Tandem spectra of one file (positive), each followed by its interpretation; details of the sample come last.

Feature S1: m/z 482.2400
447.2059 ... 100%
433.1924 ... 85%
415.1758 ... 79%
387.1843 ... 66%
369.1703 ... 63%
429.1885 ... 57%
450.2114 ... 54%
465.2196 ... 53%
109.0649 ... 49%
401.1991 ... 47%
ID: Ion C24H36NO9+, likely [M+NH4]+ of C24H32O9; structure open. A better scan would help confirm this. Elutes at 449 s.
Peaks:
109.0649 = C7H9O+
369.1703 = C22H25O5+
415.1758 = C23H27O7+ loss of CH9NO2

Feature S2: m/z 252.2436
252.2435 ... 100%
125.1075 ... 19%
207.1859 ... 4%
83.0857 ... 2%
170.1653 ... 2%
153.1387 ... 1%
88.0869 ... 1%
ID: [M+H]+ of C15H29N3; best candidate, uncertain: 2,3-dicyclohexyl-1,1-dimethylguanidine, CN(C)C(=NC1CCCCC1)NC1CCCCC1. Likely class: Organonitrogen compounds. Elutes at 450 s.
Peaks:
83.0857 = C6H11+
125.1075 = C7H13N2+
153.1387 = C9H17N2+ loss of C6H13N
170.1653 = C9H20N3+ loss of C6H10
207.1859 = C13H23N2+ loss of C2H7N
252.2435 = precursor
Chance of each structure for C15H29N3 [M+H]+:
2,3-dicyclohexyl-1,1-dimethylguanidine, CN(C)C(=NC1CCCCC1)NC1CCCCC1 51%
none of these 49%

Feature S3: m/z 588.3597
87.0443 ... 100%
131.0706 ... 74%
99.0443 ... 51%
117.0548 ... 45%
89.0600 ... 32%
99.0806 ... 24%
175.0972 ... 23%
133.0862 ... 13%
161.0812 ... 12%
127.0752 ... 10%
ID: Best ion formula, uncertain: C26H54NO13+. Elutes at 451 s.
Peaks:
87.0443 = C4H7O2+
89.0600 = C4H9O2+
99.0443 = C5H7O2+
99.0806 = C6H11O+
117.0548 = C5H9O3+
127.0752 = C7H11O2+
131.0706 = C6H11O3+
161.0812 = C7H13O4+
175.0972 = C8H15O4+

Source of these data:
Source given for the study: environmental samples
Instrument: Q Exactive
Preparation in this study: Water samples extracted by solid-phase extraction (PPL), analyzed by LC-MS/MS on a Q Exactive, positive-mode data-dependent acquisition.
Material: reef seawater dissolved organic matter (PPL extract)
Setting: coral reef, Moorea
Extract: solid-phase extraction (PPL)
Project: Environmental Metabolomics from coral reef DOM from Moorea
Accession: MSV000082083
